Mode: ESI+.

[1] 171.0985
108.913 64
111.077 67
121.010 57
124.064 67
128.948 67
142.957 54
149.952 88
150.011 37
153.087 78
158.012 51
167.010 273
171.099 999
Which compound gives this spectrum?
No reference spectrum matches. No confident formula. Losses from the precursor: H2O to 153.087, C2H4O2 to 111.077. Observed at 105 s.

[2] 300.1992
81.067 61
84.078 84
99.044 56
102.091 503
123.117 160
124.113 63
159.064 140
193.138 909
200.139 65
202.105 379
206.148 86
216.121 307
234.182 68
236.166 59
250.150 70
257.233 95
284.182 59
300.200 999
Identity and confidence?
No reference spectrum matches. No confident formula. By mass alone: 124.113 C8H14N+, 123.117 C9H15+. Observed at 146 s.

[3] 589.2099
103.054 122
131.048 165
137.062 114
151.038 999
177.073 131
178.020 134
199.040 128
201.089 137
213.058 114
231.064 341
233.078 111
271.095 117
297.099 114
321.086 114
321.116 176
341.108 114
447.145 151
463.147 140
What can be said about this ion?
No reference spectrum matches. No confident formula. By mass alone: 103.054 C8H7+. Observed at 189 s.

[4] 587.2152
83.048 288 C5H7O+
85.028 470 C4H5O2+
115.036 231
129.055 570 C6H9O3+
147.064 999 C6H11O4+
225.065 146
239.090 182 C12H15O5+
243.087 544 C11H15O6+
257.102 288 C12H17O6+
261.096 128 C11H17O7+
273.097 108 C12H17O7+
275.106 103 C19H15O2+
279.106 842 C11H19O8+
293.125 295
294.132 105
309.095 100 C15H17O7+
533.750 170
585.097 121
What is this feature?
Tentative composition C23H39O17+. This scan alone may not settle the call. (p = 0.71). Observed at 218 s.

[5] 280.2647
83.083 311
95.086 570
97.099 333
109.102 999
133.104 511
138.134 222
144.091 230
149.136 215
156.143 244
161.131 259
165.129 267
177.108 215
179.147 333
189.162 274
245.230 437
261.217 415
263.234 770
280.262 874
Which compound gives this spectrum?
Tentative composition C18H34NO+. Observed at 274 s.

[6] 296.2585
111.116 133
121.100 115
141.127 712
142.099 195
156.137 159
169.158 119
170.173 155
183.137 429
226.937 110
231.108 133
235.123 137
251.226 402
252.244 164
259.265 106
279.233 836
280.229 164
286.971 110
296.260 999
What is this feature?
Ion formula C18H34NO2+; adduct and structure open. Observed at 284 s.

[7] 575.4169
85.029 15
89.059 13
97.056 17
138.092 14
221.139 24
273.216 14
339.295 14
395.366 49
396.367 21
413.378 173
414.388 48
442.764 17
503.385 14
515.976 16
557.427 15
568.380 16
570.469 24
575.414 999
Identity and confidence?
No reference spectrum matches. No confident formula. By mass alone: 89.059 C4H9O2+, 85.029 C4H5O2+. Observed at 354 s.

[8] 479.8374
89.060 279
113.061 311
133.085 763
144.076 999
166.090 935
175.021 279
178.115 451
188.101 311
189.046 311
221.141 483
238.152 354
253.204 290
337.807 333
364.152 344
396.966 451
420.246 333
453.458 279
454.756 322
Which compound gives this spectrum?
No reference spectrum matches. No confident formula. By mass alone: 89.060 C4H9O2+. Observed at 377 s.

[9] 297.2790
95.084 125
97.065 156 C6H9O+
109.101 116 C8H13+
135.115 91
153.125 109
163.147 198 C12H19+
177.162 152
181.158 75 C12H21O+
185.153 62 C11H21O2+
191.180 83
213.190 90
223.239 64
227.205 81
247.241 999 C18H31+ (loss of CH6O2)
248.243 251
265.253 911 C18H33O+ (loss of CH4O)
266.254 127
297.279 191 C19H37O2+ precursor
Best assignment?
C19H37O2+; most likely C19H36O2 as [M+H]+. No structure assigned. Class: Fatty Acyls. (p = 0.98). Observed at 392 s.

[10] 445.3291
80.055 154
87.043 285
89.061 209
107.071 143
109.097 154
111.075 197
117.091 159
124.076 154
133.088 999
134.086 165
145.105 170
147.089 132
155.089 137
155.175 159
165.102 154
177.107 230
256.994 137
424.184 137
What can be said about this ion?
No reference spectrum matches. No confident formula. By mass alone: 124.076 C7H10NO+, 107.071 C4H11O3+. Observed at 401 s.

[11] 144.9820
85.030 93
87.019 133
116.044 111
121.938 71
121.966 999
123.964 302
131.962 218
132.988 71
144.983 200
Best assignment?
Reads as inorganic or metal-containing ion. (p = 0.80). Observed at 533 s.
